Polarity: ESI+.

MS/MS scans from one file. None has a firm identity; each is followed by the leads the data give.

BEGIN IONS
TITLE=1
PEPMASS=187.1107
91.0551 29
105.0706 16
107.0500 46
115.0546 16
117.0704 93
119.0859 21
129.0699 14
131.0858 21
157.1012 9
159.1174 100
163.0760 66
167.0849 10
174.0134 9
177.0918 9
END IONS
Low-mass fragments fit 159.1174 C12H15+, 157.1012 C12H13+, 131.0858 C10H11+, 129.0699 C10H9+, 119.0859 C9H11+, 117.0704 C9H9+, 115.0546 C9H7+, 107.0500 C7H7O+, 105.0706 C8H9+, 91.0551 C7H7+.

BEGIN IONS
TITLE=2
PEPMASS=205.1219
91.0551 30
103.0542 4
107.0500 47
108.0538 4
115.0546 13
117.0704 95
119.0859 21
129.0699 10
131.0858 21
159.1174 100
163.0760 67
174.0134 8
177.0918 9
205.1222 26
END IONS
Ion formula C13H17O2+; adduct and structure open. Confidence 0.92.
Chance of each structure for C13H18O3 [M+H-H2O]+: 2-Hydroxyibuprofen, CC(C(=O)O)c1ccc(CC(C)(C)O)cc1: 0.22; other: 0.78
Fragment ions: 205.1222: precursor; 177.0918: C11H13O2+ loss of C2H4; 163.0760: C10H11O2+ loss of C3H6; 159.1174: C12H15+ loss of CH2O2; 131.0858: C10H11+ loss of C3H6O2; 129.0699: C10H9+ loss of C3H8O2; 119.0859: C9H11+ loss of C4H6O2; 117.0704: C9H9+ loss of C4H8O2; 115.0546: C9H7+ loss of C4H10O2; 107.0500: C7H7O+ loss of C6H10O; 103.0542: C8H7+; 91.0551: C7H7+

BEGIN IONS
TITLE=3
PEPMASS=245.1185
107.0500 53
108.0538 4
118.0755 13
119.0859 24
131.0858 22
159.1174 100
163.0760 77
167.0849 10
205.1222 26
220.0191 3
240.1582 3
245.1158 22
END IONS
Best ion formula, uncertain: C15H17O3+. Confidence 0.86.
Fragment ions: 245.1158: precursor; 163.0760: C10H11O2+ loss of C5H6O; 159.1174: C12H15+ loss of C3H2O3; 131.0858: C10H11+; 119.0859: C9H11+; 107.0500: C7H7O+

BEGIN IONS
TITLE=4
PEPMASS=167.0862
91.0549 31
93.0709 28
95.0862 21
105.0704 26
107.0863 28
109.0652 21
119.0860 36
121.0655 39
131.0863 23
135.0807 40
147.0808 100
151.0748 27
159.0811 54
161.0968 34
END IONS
Precursor loses HF to 147.0808.

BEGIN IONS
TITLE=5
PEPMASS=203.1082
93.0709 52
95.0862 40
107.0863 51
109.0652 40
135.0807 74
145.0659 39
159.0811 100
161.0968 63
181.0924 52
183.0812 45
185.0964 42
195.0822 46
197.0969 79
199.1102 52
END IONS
Precursor loses C2H2O to 161.0968. Low-mass fragments fit 107.0863 C8H11+, 95.0862 C7H11+, 93.0709 C7H9+.

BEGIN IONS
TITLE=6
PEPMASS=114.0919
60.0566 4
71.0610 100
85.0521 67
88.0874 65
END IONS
Ion C6H12NO+, likely [M+H]+ of C6H11NO; structure open.

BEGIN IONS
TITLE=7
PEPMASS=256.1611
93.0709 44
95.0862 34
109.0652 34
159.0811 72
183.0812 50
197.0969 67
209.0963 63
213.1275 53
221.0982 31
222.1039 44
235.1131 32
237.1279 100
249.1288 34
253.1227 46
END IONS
Unknown.

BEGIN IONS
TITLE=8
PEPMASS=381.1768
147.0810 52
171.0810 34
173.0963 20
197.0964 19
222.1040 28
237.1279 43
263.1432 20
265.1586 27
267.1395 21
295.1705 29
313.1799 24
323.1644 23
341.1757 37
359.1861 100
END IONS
No confident match or formula.

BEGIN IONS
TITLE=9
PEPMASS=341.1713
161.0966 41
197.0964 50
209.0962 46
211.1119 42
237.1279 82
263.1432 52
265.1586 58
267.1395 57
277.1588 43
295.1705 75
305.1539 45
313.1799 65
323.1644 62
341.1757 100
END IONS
Not annotated.

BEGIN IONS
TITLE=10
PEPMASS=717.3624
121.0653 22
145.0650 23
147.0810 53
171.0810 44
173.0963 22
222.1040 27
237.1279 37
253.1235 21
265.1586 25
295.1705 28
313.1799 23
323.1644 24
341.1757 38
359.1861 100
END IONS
Possibly a dimer of the ion at 359.1861.

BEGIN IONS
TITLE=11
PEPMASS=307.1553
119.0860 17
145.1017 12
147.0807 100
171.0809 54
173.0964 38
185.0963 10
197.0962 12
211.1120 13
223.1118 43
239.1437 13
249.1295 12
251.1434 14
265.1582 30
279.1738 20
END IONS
Ion C17H23O5+, likely [M+H]+ of C17H22O5; structure open. Confidence 0.89.
Chance of each structure for C17H22O5 [M+H]+: Arnicolide A, CC(=O)OC1C2C(CC(C)C3C=CC(=O)C31C)OC(=O)C2C: 0.21; CC(=O)OC1(C)CC2OC(=O)C(C)=C2CC2C(C)C(=O)CC21: 0.04; other: 0.75
Fragment ions: 223.1118: C16H15O+ loss of CH8O4; 211.1120: C15H15O+ loss of C2H8O4; 197.0962: C14H13O+; 185.0963: C13H13O+; 173.0964: C12H13O+; 171.0809: C12H11O+; 147.0807: C10H11O+; 145.1017: C11H13+; 119.0860: C9H11+

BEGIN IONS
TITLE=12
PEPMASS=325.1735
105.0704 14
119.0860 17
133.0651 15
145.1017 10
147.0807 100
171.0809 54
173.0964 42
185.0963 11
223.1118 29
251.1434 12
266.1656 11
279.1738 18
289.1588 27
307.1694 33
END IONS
Low-mass fragments fit 145.1017 C11H13+, 119.0860 C9H11+, 105.0704 C8H9+.

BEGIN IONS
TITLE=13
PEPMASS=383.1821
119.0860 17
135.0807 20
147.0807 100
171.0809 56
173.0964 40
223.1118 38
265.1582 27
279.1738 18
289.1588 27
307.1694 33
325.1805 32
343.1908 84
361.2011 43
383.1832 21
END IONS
Low-mass fragments fit 119.0860 C9H11+.

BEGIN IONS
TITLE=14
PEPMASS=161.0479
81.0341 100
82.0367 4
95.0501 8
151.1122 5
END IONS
Low-mass fragments fit 95.0501 C6H7O+, 81.0341 C5H5O+.

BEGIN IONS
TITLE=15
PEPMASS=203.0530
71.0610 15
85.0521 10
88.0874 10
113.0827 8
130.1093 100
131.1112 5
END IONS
Low-mass fragments fit 71.0610 C3H7N2+.
